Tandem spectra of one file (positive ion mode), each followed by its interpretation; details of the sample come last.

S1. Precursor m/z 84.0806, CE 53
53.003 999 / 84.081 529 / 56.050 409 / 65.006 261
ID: Composition C5H10N+; not identified further. This scan alone may not settle the call. The spectrum may be mixed. Elutes at 7.1 min.

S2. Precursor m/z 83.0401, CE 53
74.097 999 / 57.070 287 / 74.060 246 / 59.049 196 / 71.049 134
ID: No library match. No confident formula. The spectrum may be mixed. Elutes at 6.9 min.

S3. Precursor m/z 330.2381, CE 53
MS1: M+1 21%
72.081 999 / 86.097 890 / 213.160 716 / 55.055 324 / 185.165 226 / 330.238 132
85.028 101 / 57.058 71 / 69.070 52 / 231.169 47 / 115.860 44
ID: [M+H]+ of C16H31N3O4; a weak lead is Val-Val-Ile, CCC(C)C(NC(=O)C(NC(=O)C(N)C(C)C)C(C)C)C(=O)O or something close to it. Likely class: Polypeptides. Elutes at 7.1 min.
Chance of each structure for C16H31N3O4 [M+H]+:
Val-Val-Ile, CCC(C)C(NC(=O)C(NC(=O)C(N)C(C)C)C(C)C)C(=O)O: 21%
Val-Ile-Val, CCC(C)C(NC(=O)C(N)C(C)C)C(=O)NC(C(=O)O)C(C)C: 13%
something else: 66%
Fragment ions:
55.055 C4H7+
69.070 C5H9+
72.081 C4H10N+
85.028 C4H5O2+
86.097 C5H12N+
185.165 C10H21N2O+
213.160 C11H21N2O2+
330.238 C16H32N3O4+ precursor

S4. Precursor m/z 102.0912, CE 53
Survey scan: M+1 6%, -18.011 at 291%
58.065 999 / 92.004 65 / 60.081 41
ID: Composition C5H12NO+; not identified further. Elutes at 7.0 min.
Fragment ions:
58.065 C3H8N+
60.081 C3H10N+

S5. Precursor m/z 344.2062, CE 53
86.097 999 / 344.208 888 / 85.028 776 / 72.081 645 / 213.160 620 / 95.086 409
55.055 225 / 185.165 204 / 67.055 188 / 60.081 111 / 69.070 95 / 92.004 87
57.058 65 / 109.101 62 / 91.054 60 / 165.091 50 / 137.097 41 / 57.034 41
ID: A weak lead: CAR 10:2;O2, C17H29NO6, [M+H]+. The spectrum may be mixed. Elutes at 7.0 min.
Fragment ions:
55.055 C4H7+
57.034 C3H5O+
60.081 C3H10N+
67.055 C5H7+
69.070 C5H9+
72.081 C4H10N+
85.028 C4H5O2+
86.097 C5H12N+
91.054 C7H7+
95.086 C7H11+
109.101 C8H13+
137.097 C9H13O+
165.091 C10H13O2+
344.208 C17H30NO6+ precursor

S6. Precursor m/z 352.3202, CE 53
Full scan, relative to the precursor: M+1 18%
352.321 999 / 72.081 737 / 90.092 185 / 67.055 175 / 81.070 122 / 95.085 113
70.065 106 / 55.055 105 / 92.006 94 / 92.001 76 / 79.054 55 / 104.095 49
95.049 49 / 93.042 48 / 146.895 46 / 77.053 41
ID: [M+H]+ of C22H41NO2; a weak lead is 2-(dimethylamino)ethyl (9Z,12Z)-octadeca-9,12-dienoate, CCCCCC=CCC=CCCCCCCCC(=O)OCCN(C)C or something close to it. Likely class: Fatty Acyls. Elutes at 7.0 min.
Chance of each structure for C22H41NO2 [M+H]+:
2-(dimethylamino)ethyl (9Z,12Z)-octadeca-9,12-dienoate, CCCCCC=CCC=CCCCCCCCC(=O)OCCN(C)C: 54%
N-(1-hydroxybutan-2-yl)octadeca-9,12-dienamide, CCCCCC=CCC=CCCCCCCCC(=O)NC(CC)CO: 5%
something else: 41%
Fragment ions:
55.055 C4H7+
67.055 C5H7+
70.065 C4H8N+
72.081 C4H10N+
79.054 C6H7+
81.070 C6H9+
90.092 C4H12NO+
95.049 C6H7O+
95.085 C7H11+
352.321 C22H42NO2+ precursor

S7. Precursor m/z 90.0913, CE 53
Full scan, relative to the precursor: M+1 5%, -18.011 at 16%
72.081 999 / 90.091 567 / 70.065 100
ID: Likely Dimethylethanolamine, CN(C)CCO (C4H11NO, [M+H]+). Likely class: Organonitrogen compounds. Elutes at 6.9 min.
Chance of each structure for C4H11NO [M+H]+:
Dimethylethanolamine, CN(C)CCO: 77%
something else: 23%
Fragment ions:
72.081 C4H10N+
90.091 C4H12NO+ precursor

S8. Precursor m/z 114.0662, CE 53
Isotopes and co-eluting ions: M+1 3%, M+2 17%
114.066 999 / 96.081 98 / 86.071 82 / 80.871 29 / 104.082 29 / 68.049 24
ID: Best ion formula, uncertain: C4H8N3O+. Elutes at 6.9 min.

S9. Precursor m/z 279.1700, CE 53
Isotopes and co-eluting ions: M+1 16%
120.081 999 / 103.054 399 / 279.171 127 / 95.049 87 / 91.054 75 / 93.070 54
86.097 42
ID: [M+H]+ of C15H22N2O3; a weak lead is 2-[[(2S)-2-amino-3-phenylpropanoyl]amino]hexanoic acid, CCCCC(NC(=O)C(N)Cc1ccccc1)C(=O)O or something close to it. Likely class: Carboxylic acids and derivatives. Elutes at 6.9 min.
Fragment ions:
86.097 C5H12N+
91.054 C7H7+
93.070 C7H9+
95.049 C6H7O+
103.054 C8H7+
120.081 C8H10N+
279.171 C15H23N2O3+ precursor

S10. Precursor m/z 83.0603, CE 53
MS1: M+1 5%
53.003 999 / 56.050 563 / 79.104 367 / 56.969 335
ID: Ion C4H7N2+, likely [M+H]+ of C4H6N2; structure open. Some main peaks are unassigned, so the spectrum may be mixed. Elutes at 6.9 min.

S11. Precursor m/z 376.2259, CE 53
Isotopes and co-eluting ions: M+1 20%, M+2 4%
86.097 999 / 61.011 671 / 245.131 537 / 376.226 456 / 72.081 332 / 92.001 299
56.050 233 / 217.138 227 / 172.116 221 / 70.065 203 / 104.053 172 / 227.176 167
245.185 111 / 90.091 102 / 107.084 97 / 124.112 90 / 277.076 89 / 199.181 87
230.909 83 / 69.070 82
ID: Ion C17H34N3O4S+, likely [M+H]+ of C17H33N3O4S; structure open. Elutes at 7.0 min.
Fragment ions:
56.050 C3H6N+
61.011 C2H5S+
69.070 C5H9+
70.065 C4H8N+
72.081 C4H10N+
86.097 C5H12N+
90.091 C4H12NO+
92.001 C4N2O+•
104.053 C4H10NS+
124.112 C8H14N+
172.116 C9H18NS+
199.181 C11H23N2O+
217.138 C10H21N2OS+
227.176 C12H23N2O2+
245.131 C11H21N2O2S+
376.226 C17H34N3O4S+ precursor

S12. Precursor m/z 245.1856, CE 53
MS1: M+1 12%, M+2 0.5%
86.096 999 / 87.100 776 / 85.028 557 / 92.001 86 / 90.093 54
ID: [M+H]+ of C12H24N2O3; a weak lead is Leucylleucine, CC(C)CC(N)C(=O)NC(CC(C)C)C(=O)O or something close to it. Likely class: Carboxylic acids and derivatives. Elutes at 7.0 min.
Chance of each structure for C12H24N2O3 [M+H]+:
Leucylleucine, CC(C)CC(N)C(=O)NC(CC(C)C)C(=O)O: 34%
something else: 66%
Fragment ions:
85.028 C4H5O2+
86.096 C5H12N+

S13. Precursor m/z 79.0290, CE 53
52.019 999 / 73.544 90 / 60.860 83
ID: Ion C4H3N2+, likely [M+H]+ of C4H2N2; structure open. This scan alone may not settle the call. Elutes at 7.1 min.
Chance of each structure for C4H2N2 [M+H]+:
fumaronitrile, N#CC=CC#N: 33%
something else: 67%
Fragment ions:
52.019 C3H2N+

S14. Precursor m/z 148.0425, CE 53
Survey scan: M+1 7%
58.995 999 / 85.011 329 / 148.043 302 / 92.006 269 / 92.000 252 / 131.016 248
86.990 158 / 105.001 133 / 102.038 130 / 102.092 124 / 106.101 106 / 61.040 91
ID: [M+H]+ of C5H9NO2S; best candidate, uncertain: 2-methyl-1,3-thiazolidine-4-carboxylic acid, CC1NC(C(=O)O)CS1. Likely class: Carboxylic acids and derivatives. Elutes at 7.0 min.
Chance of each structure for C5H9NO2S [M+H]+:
2-methyl-1,3-thiazolidine-4-carboxylic acid, CC1NC(C(=O)O)CS1: 67%
something else: 33%
Fragment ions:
58.995 C2H3S+
85.011 C4H5S+
86.990 C3H3OS+
102.038 C4H8NS+
105.001 C3H5O2S+
131.016 C5H7O2S+
148.043 C5H10NO2S+ precursor

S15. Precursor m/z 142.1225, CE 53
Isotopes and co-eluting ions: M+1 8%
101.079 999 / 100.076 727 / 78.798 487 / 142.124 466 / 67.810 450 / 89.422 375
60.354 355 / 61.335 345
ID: Ion C8H16NO+, likely [M+H]+ of C8H15NO; structure open. Some main peaks are unassigned, so the spectrum may be mixed. Elutes at 7.1 min.

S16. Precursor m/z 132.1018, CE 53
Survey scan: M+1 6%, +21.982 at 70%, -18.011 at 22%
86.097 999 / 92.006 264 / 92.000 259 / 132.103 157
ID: Ion C6H14NO2+, likely [M+H]+ of C6H13NO2; structure open. Likely class: Carboxylic acids and derivatives. Elutes at 6.9 min.
Chance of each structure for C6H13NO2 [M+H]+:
Isoleucine, CCC(C)C(N)C(=O)O: 27%
Leucine, CC(C)CC(N)C(=O)O: 3%
something else: 70%
Fragment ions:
86.097 C5H12N+
132.103 C6H14NO2+ precursor

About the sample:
Species: Mus musculus
Mass spectrometer: Thermo Q Exactive Orbitrap
Preparation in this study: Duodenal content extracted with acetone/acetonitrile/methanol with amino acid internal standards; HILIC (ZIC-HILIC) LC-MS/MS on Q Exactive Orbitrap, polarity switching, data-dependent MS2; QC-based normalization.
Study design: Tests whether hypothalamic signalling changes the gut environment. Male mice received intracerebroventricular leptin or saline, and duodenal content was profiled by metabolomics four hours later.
Time: 4 h after injection
Material: duodenum intestinal content
Treatment: vehicle (saline)
Sample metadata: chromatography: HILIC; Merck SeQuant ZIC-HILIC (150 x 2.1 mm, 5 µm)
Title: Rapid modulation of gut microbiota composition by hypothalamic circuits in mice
